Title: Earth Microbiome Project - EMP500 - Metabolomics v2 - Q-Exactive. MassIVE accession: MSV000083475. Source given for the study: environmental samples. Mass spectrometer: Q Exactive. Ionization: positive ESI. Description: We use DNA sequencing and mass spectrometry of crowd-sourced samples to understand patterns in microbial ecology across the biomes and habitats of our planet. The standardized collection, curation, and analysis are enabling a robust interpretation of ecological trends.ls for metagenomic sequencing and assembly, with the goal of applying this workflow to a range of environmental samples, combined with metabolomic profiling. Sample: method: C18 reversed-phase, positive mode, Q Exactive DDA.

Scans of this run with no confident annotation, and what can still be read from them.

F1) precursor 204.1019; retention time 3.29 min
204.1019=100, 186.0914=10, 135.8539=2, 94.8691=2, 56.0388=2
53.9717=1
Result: Mass differences fit H2O to 186.0914. Likely formula C12H13NO2 ([M+H]+, ion C12H14NO2+). Confidence 0.89.
Structure candidates for C12H13NO2 [M+H]+, most likely first: Indole-3-butyric acid, O=C(O)CCCc1c[nH]c2ccccc12 (36%); not listed (64%)

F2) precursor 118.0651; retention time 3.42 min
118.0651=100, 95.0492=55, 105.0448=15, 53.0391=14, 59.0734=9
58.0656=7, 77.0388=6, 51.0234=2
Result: Assigned ions: 77.0388 C6H5+, 53.0391 C4H5+, 51.0234 C4H3+. Tentative composition C8H8N+.

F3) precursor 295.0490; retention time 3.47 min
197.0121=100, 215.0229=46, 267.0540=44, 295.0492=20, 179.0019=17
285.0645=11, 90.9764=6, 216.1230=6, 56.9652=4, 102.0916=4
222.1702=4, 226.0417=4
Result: Reads as metal adduct ion. Confidence 0.83.

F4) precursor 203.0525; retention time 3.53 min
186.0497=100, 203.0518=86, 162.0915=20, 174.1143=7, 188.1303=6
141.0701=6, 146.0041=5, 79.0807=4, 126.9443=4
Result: Tentatively Diphenylsulfoxide, [O-][S+](c1ccccc1)c1ccccc1 (C12H10OS, [M+H]+). Confidence 0.67.
Structure candidates for C12H10OS [M+H]+, most likely first: Diphenylsulfoxide, [O-][S+](c1ccccc1)c1ccccc1 (67%); not listed (33%)

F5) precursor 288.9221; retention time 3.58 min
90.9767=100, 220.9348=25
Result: Reads as inorganic or metal-containing ion. A better scan would help confirm this. Confidence 0.78.

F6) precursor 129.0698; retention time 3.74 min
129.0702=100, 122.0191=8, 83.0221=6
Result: Ion formula C10H9+; adduct and structure open. Possibly formed in the source.

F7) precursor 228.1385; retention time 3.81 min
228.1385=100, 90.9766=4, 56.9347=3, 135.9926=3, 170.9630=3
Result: Ion formula C15H18NO+; adduct and structure open. A better scan would help confirm this.

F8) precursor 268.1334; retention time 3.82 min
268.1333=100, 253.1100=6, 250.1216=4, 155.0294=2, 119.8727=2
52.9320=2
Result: Ion formula C17H18NO2+; adduct and structure open.
